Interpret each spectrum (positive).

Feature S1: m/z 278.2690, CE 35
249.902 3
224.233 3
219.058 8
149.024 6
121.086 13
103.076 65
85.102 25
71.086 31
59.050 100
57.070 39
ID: [M+NH4]+ of C15H32O3; a weak lead is 1-[2-(2-methoxyethoxy)ethoxy]decane, CCCCCCCCCCOCCOCCOC or something close to it. Class: Organooxygen compounds. It comes off at 20.8 min.
Assigned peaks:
- 57.070 C4H9+
- 59.050 C3H7O+
- 71.086 C5H11+
- 85.102 C6H13+
- 103.076 C5H11O2+
- 121.086 C5H13O3+
Candidates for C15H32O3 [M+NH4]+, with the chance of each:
- 0.52 1-[2-(2-methoxyethoxy)ethoxy]decane, CCCCCCCCCCOCCOCCOC
- 0.04 2-(1-decoxypropan-2-yloxy)ethanol, CCCCCCCCCCOCC(C)OCCO
- 0.44 none of these

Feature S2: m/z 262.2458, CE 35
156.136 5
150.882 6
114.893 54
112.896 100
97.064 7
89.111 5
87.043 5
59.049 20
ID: Composition C15H33O3+; not identified further. What was isolated is the M+1 isotope of that ion. The spectrum may be mixed. It comes off at 20.8 min.

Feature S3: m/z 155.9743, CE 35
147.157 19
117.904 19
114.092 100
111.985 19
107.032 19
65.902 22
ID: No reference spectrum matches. Formula: undetermined. Neutral losses: CO2 to 111.985. It comes off at 20.8 min.

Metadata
Organism or sample type: Vibrio cholerae
Instrument: Thermo Fusion Orbitrap
Study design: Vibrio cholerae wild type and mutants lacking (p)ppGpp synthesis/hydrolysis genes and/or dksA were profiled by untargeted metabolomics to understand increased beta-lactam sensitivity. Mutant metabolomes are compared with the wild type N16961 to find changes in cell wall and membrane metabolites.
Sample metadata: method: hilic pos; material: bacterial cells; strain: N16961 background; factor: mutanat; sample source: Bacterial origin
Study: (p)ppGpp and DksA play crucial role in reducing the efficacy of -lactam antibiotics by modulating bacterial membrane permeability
